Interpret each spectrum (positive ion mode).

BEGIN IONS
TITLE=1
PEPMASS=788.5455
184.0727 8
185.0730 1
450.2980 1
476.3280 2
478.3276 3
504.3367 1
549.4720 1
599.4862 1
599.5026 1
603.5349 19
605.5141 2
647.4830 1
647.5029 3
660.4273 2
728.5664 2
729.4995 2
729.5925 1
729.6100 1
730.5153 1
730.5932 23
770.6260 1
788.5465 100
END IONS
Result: The ion is C42H79NO10P+. Likely class: Glycerophospholipids. Elutes at 362 s.
Fragment ions: 788.5465 C42H79NO10P+ precursor | 660.4273 C34H63NO9P+ (loss of C8H16O) | 647.5029 C36H72O7P+ (loss of C6H7NO3) | 647.4830 C39H68O5P+ (loss of C3H11NO5) | 605.5141 C38H69O5+ (loss of C4H10NO5P) | 603.5349 C39H71O4+ (loss of C3H8NO6P) | 478.3276 C24H49NO6P+ | 184.0727 C5H15NO4P+

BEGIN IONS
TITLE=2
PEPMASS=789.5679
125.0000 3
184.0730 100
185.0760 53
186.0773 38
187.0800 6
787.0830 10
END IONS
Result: Best ion formula, uncertain: C42H82N2O9P+. Elutes at 411 s.
Fragment ions: 186.0773 C8H12NO4+ | 185.0760 C4H13N2O6+ | 184.0730 C5H15NO4P+

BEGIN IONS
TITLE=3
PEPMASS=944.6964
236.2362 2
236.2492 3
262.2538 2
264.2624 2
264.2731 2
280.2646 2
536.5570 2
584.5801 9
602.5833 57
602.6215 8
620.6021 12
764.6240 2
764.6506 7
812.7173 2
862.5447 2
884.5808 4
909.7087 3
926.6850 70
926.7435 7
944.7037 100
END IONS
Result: The ion is C52H98NO13+. Elutes at 430 s.
Fragment ions: 944.7037 C52H98NO13+ precursor | 764.6506 C50H86NO4+ (loss of C2H12O9) | 620.6021 C40H78NO3+ | 602.6215 C41H80NO+ | 602.5833 C40H76NO2+ | 584.5801 C40H74NO+

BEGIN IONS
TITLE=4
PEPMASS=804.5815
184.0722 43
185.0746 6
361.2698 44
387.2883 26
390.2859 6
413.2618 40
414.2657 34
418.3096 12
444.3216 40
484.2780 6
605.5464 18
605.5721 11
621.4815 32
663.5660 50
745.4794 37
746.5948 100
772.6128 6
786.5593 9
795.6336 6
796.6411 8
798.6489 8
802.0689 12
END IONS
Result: Best ion formula, uncertain: C47H83NO7P+. Elutes at 443 s.
Fragment ions: 621.4815 C34H70O7P+ (loss of C13H13N) | 444.3216 C24H47NO4P+ | 414.2657 C25H36NO4+ | 387.2883 C25H39O3+ | 184.0722 C5H15NO4P+

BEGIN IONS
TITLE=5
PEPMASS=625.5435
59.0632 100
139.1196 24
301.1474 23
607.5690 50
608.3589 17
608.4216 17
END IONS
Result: Best ion formula, uncertain: C37H73N2O5+. This ion alone may not settle the call. Elutes at 450 s.

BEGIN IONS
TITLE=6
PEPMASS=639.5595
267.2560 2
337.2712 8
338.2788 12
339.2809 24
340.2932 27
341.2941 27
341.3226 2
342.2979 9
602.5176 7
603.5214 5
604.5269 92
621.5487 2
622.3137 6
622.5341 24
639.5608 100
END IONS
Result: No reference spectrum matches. No confident formula. Losses from the precursor: NH3 to 622.5341, H2O + NH3 to 604.5269. Elutes at 460 s.

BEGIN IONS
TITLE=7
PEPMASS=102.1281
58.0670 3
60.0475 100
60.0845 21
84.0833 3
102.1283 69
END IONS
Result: Best ion formula, uncertain: C6H16N+. Elutes at 469 s.

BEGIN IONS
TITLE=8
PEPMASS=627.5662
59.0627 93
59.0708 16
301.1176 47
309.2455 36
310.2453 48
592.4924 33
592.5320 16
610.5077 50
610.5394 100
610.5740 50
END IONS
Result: Best ion formula, uncertain: C37H75N2O5+. This ion alone may not settle the call. Elutes at 473 s.

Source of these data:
Organism or sample type: Homo sapiens
Run details: clinical group: Diabetic; material: plasma; method: reversed-phase LC-MS QTOF positive mode; neuropathy: no neuropathy
Study: Metabolomics Workbench ST000744 - GNPS - Metabolomics of intensive weight management clinic (IWMC) weight loss
Keywords: Metabolomics Workbench, ST000744, MS analysis
Accession: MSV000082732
